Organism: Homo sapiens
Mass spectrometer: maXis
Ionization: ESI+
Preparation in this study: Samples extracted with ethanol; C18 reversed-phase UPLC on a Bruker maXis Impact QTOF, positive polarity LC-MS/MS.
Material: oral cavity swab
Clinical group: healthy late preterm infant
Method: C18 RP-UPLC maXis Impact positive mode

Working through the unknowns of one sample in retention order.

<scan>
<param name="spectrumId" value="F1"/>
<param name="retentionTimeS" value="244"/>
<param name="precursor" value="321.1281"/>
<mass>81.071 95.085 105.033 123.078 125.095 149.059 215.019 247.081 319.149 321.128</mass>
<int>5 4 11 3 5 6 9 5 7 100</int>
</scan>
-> Ion C15H22NaO6+, likely [M+Na]+ of C15H22O6; structure open. A better scan would help confirm this. Confidence 0.84.
Structure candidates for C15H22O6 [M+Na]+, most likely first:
- 41% 2-[2-[2-(2-hydroxyethoxy)ethoxy]ethoxy]ethyl benzoate, O=C(OCCOCCOCCOCCO)c1ccccc1
- 59% none of these
Peak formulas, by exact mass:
- 81.071 = C6H9+
- 95.085 = C7H11+
- 105.033 = C7H5O+
- 123.078 = C6H12NaO+ (loss of C9H10O5)
- 321.128 = precursor

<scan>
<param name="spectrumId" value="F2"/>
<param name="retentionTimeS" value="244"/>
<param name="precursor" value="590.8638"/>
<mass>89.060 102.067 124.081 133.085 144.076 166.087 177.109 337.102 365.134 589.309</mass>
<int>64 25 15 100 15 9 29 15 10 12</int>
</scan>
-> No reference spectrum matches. Formula: undetermined. By mass alone: 89.060 C4H9O2+.

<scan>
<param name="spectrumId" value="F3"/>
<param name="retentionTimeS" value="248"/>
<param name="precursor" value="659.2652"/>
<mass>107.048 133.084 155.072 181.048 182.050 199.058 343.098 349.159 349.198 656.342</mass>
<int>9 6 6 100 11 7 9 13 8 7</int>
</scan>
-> Ion C34H43O13+, likely [M+H]+ of C34H42O13; structure open. Confidence 0.74.
Structure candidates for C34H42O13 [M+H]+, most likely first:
- 13% COc1cc(C(=O)OCC2OC(OC(CCc3ccc(O)cc3)CC(O)CCc3ccc(O)cc3)C(O)C(O)C2O)cc(OC)c1O (in silico)
- 87% none of these
Peak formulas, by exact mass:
- 107.048 = C7H7O+
- 133.084 = C6H13O3+
- 155.072 = C8H11O3+
- 181.048 = C9H9O4+
- 199.058 = C9H11O5+
- 349.159 = C26H21O+

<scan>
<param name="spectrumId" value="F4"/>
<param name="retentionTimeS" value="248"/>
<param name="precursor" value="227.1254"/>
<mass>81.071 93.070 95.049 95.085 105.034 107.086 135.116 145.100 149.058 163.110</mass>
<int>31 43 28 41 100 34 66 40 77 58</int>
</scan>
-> Ion C12H19O4+, likely [M+H]+ of C12H18O4; structure open. A better scan would help confirm this. Confidence 0.88.
Peak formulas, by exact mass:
- 81.071 = C6H9+ (loss of C6H10O4)
- 93.070 = C7H9+ (loss of C5H10O4)
- 95.049 = C6H7O+ (loss of C6H12O3)
- 95.085 = C7H11+ (loss of C5H8O4)
- 105.034 = C7H5O+ (loss of C5H14O3)
- 107.086 = C8H11+ (loss of C4H8O4)
- 135.116 = C10H15+ (loss of C2H4O4)
- 145.100 = C11H13+ (loss of CH6O4)
- 163.110 = C11H15O+ (loss of CH2O2 + H2O)

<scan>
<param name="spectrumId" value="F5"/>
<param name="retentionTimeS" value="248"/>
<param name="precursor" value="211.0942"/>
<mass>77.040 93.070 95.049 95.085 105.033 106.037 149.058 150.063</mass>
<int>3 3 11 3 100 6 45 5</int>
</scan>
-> [M+H]+ of C11H14O4, probably 2-(2-Hydroxyethoxy)ethyl benzoate, O=C(OCCOCCO)c1ccccc1. Confidence 0.75.
Structure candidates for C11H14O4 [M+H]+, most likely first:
- 75% 2-(2-Hydroxyethoxy)ethyl benzoate, O=C(OCCOCCO)c1ccccc1
- 25% none of these
Peak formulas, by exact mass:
- 95.049 = C6H7O+ (loss of C5H8O3)
- 105.033 = C7H5O+ benzoyl
- 149.058 = C9H9O2+ (loss of C2H6O2)

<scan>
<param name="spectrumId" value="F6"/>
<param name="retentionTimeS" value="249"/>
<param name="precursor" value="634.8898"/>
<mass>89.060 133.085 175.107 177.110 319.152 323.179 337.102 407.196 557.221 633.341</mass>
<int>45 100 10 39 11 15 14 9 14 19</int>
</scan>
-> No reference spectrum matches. Formula: undetermined. By mass alone: 89.060 C4H9O2+.

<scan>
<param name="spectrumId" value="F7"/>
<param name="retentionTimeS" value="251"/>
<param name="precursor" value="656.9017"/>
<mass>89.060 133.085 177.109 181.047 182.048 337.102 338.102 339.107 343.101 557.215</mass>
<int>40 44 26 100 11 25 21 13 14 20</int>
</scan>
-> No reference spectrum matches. Formula: undetermined. By mass alone: 89.060 C4H9O2+.

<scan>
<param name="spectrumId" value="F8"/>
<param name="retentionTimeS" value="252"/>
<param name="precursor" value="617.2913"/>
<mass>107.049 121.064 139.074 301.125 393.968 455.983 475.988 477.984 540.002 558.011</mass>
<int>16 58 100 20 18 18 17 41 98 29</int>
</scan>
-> Tentative composition C33H45O11+. Much of the strong signal is not assigned to this ion.

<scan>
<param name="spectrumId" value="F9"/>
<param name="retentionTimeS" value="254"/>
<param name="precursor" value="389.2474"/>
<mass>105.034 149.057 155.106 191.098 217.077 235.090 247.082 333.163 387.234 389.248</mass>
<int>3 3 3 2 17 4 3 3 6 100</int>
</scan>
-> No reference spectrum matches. Formula: undetermined.

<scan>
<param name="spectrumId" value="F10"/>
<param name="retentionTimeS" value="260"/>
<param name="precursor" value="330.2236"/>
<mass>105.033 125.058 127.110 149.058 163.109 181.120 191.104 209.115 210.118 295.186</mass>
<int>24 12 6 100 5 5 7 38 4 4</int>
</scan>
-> Ion C17H32NO5+, likely [M+NH4]+ of C17H28O5; structure open. A better scan would help confirm this. Confidence 0.75.
Peak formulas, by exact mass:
- 105.033 = C7H5O+
- 125.058 = C7H9O2+
- 127.110 = C8H15O+
- 149.058 = C9H9O2+ (loss of C8H23NO3)
- 181.120 = C11H17O2+ (loss of C6H15NO3)

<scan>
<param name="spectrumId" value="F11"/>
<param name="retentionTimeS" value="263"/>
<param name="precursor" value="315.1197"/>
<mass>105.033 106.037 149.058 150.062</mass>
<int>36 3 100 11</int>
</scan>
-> Tentative composition C18H19O5+. A better scan would help confirm this. Confidence 0.71.
Structure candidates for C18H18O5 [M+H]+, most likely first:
- 24% Diethylene glycol dibenzoate, O=C(OCCOCCOC(=O)c1ccccc1)c1ccccc1
- 4% 4'-Hydroxyenterolactone, O=C1OCC(Cc2ccc(O)c(O)c2)C1Cc1cccc(O)c1
- 72% none of these
Peak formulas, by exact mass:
- 105.033 = C7H5O+
- 149.058 = C9H9O2+ (loss of C9H10O3)

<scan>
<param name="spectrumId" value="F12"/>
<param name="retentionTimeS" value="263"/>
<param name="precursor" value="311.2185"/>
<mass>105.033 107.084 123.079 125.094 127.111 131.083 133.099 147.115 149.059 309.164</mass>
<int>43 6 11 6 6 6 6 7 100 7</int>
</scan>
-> Tentative composition C18H31O4+. Confidence 0.52.
Peak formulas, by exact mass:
- 105.033 = C7H5O+
- 107.084 = C8H11+
- 123.079 = C8H11O+ (loss of C10H20O3)
- 125.094 = C8H13O+ (loss of C10H18O3)
- 127.111 = C8H15O+ (loss of C10H16O3)
- 147.115 = C11H15+ (loss of C7H16O4)
- 149.059 = C9H9O2+ (loss of C9H22O2)

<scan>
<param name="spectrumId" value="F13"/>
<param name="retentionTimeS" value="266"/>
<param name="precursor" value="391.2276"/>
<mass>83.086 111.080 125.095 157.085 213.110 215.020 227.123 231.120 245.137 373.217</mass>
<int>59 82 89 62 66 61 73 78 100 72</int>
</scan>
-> Tentative composition C19H35O8+.
Peak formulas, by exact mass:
- 83.086 = C6H11+
- 111.080 = C7H11O+
- 125.095 = C8H13O+
- 157.085 = C8H13O3+
- 213.110 = C11H17O4+ (loss of C8H18O4)
- 231.120 = C11H19O5+ (loss of C8H16O3)
- 245.137 = C12H21O5+ (loss of C7H14O3)
- 373.217 = C19H33O7+ (loss of H2O)

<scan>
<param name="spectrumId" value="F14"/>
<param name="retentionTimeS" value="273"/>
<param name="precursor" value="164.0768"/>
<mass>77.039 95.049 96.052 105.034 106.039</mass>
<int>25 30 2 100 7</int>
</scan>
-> Ion formula C10H11O2+; adduct and structure open. What was isolated is the M+1 isotope of that ion. Confidence 0.92.

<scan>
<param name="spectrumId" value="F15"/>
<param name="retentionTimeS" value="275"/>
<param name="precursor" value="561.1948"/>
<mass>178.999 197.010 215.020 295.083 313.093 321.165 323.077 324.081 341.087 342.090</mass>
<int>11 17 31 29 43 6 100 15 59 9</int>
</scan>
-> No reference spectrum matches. Candidate ion formulas, none certain: C23H33N2O14+, score 0.33.

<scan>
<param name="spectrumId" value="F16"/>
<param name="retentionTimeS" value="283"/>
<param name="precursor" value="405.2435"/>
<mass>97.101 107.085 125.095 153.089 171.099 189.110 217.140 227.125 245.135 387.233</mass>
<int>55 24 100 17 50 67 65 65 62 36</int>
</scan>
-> Tentative composition C20H37O8+.
Peak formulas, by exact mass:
- 97.101 = C7H13+
- 107.085 = C8H11+
- 125.095 = C8H13O+
- 153.089 = C9H13O2+
- 189.110 = C9H17O4+
- 227.125 = C12H19O4+ (loss of C8H18O4)

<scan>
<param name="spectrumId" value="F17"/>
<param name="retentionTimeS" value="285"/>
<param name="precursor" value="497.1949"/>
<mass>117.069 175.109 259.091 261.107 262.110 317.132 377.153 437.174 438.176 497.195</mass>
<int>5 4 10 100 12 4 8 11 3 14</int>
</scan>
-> Ion C22H34NaO11+, likely [M+Na]+ of C22H34O11; structure open. A better scan would help confirm this. Confidence 0.74.
Peak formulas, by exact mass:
- 175.109 = C10H16NaO+
- 259.091 = C13H16NaO4+
- 261.107 = C13H18NaO4+
- 317.132 = C16H22NaO5+ (loss of C6H12O6)
- 377.153 = C18H26NaO7+ (loss of C4H8O4)
- 437.174 = C20H30NaO9+ (loss of C2H4O2)
- 497.195 = precursor

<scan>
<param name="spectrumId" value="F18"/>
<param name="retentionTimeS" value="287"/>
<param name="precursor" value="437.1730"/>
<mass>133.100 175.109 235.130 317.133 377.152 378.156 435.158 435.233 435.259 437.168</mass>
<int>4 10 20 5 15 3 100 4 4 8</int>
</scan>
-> Ion C20H30NaO9+, likely [M+Na]+ of C20H30O9; structure open.

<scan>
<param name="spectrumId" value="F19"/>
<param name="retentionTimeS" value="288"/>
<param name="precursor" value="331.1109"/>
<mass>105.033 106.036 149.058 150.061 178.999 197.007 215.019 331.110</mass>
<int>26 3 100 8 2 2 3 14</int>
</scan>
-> Ion C16H20NaO6+, likely [M+Na]+ of C16H20O6; structure open. Confidence 0.83.
Structure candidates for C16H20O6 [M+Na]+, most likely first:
- 9% 2-[2-(2-prop-2-enoyloxyethoxy)ethoxy]ethyl benzoate, C=CC(=O)OCCOCCOCCOC(=O)c1ccccc1
- 8% CCOC(=O)CC1(C2(c3ccccc3)OCCO2)OCCO1
- 83% none of these
Peak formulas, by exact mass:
- 105.033 = C7H5O+

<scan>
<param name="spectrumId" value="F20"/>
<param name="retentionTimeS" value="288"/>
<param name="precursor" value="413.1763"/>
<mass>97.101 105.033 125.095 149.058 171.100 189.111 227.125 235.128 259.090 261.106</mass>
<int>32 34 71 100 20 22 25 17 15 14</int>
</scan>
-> Tentative composition C20H29O9+. A better scan would help confirm this. Confidence 0.68.
Peak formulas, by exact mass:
- 97.101 = C7H13+
- 105.033 = C7H5O+
- 125.095 = C8H13O+
- 149.058 = C9H9O2+
- 171.100 = C9H15O3+
- 189.111 = C9H17O4+
- 227.125 = C12H19O4+ (loss of C8H10O5)

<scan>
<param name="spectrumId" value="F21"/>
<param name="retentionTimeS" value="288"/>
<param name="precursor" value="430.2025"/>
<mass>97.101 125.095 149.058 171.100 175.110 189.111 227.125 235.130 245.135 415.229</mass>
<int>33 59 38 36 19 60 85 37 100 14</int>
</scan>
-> Tentative composition C20H32NO9+. A better scan would help confirm this. Confidence 0.74.
Peak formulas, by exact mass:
- 97.101 = C7H13+
- 125.095 = C8H13O+
- 149.058 = C9H9O2+
- 171.100 = C9H15O3+
- 175.110 = C12H15O+
- 189.111 = C9H17O4+
- 227.125 = C12H19O4+
- 235.130 = C14H19O3+ (loss of C6H13NO6)

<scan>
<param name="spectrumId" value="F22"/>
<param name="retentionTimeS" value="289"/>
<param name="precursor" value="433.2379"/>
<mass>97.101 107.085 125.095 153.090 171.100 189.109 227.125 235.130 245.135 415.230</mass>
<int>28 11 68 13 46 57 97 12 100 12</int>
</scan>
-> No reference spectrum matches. Formula: undetermined. By mass alone: 97.101 C7H13+.

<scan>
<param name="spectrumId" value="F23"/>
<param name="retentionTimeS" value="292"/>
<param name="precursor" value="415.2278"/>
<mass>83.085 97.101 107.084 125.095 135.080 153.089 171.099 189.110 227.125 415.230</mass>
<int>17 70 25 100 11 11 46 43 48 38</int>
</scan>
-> Tentative composition C21H35O8+. A better scan would help confirm this. Confidence 0.83.
Peak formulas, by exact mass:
- 83.085 = C6H11+
- 97.101 = C7H13+
- 107.084 = C8H11+
- 125.095 = C8H13O+
- 135.080 = C9H11O+
- 153.089 = C9H13O2+
- 189.110 = C9H17O4+
- 415.230 = precursor

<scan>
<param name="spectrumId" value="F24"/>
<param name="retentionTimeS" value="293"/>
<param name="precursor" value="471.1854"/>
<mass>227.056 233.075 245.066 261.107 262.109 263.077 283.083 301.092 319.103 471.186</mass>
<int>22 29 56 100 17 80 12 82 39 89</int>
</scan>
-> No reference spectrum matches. Candidate ion formulas, none certain: C23H27N4O7+, score 0.09.

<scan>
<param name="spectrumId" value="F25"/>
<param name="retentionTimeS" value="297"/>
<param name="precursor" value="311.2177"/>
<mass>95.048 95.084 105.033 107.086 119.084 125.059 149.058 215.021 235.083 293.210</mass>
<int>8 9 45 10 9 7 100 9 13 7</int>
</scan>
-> Ion C18H31O4+, likely [M+H]+ of C18H30O4; structure open. Confidence 0.74.
Peak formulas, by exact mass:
- 95.048 = C6H7O+
- 95.084 = C7H11+
- 105.033 = C7H5O+
- 107.086 = C8H11+
- 119.084 = C9H11+ (loss of C9H20O4)
- 125.059 = C7H9O2+ (loss of C11H22O2)
- 149.058 = C9H9O2+ (loss of C9H22O2)
- 293.210 = C18H29O3+ (loss of H2O)

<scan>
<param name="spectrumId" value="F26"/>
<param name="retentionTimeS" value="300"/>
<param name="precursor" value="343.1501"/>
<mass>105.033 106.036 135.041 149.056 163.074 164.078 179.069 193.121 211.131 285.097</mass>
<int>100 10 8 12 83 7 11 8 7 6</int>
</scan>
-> [M+H]+ of C20H22O5; a weak lead is Di(propylene glycol) dibenzoate, CC(COCC(C)OC(=O)c1ccccc1)OC(=O)c1ccccc1 or something close to it. A better scan would help confirm this. Confidence 0.67.
Structure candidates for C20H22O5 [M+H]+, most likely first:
- 40% Di(propylene glycol) dibenzoate, CC(COCC(C)OC(=O)c1ccccc1)OC(=O)c1ccccc1
- 3% 3-(2-benzoyloxypropoxy)propyl benzoate, CC(COCCCOC(=O)c1ccccc1)OC(=O)c1ccccc1
- 3% 2-(2-benzoyloxypropoxy)propyl benzoate, CC(COC(=O)c1ccccc1)OCC(C)OC(=O)c1ccccc1
- 54% none of these
Peak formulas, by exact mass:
- 105.033 = C7H5O+
- 163.074 = C10H11O2+ (loss of C10H12O3)
- 179.069 = C10H11O3+ (loss of C10H12O2)
- 193.121 = C12H17O2+ (loss of C8H6O3)
- 211.131 = C12H19O3+ (loss of C8H4O2)

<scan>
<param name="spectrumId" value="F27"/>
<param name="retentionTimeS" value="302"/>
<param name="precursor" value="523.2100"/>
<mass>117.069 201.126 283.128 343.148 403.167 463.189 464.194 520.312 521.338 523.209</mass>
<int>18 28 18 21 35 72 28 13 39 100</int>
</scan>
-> Ion C24H36NaO11+, likely [M+Na]+ of C24H36O11; structure open. Confidence 0.89.
Peak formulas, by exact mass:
- 283.128 = C16H20NaO3+
- 343.148 = C18H24NaO5+ (loss of C6H12O6)
- 463.189 = C22H32NaO9+ (loss of C2H4O2)
- 523.209 = precursor

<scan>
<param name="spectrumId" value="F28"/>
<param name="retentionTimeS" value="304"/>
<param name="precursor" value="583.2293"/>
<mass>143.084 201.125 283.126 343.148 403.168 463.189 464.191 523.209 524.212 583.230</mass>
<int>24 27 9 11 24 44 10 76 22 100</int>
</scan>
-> Ion C26H40NaO13+, likely [M+Na]+ of C26H40O13; structure open. Confidence 0.72.
Peak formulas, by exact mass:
- 201.125 = C12H18NaO+
- 343.148 = C18H24NaO5+
- 403.168 = C20H28NaO7+ (loss of C6H12O6)
- 463.189 = C22H32NaO9+ (loss of C4H8O4)
- 523.209 = C24H36NaO11+ (loss of C2H4O2)
- 583.230 = precursor

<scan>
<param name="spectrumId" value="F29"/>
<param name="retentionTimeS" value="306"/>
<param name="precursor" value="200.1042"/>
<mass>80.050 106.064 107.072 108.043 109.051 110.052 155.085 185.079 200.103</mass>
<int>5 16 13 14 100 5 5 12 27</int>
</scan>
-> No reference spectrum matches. Candidate ion formulas, none certain: C8H14N3O3+, score 0.27. By mass alone: 80.050 C5H6N+.

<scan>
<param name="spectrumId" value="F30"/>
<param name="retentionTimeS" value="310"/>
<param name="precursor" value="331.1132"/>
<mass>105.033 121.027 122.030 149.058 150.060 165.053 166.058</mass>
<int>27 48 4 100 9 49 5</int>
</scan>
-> Ion C18H19O6+, likely [M+H]+ of C18H18O6; structure open. Class: Benzene and substituted derivatives. Confidence 0.77.
Structure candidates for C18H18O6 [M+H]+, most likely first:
- 16% O=C(OCCOCCOC(=O)c1ccc(O)cc1)c1ccccc1 (in silico)
- 3% O=C(OCCOCCOC(=O)c1ccccc1O)c1ccccc1 (in silico)
- 81% none of these
Peak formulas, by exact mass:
- 105.033 = C7H5O+
- 121.027 = C7H5O2+
- 149.058 = C9H9O2+ (loss of C9H10O4)
- 165.053 = C9H9O3+ (loss of C9H10O3)
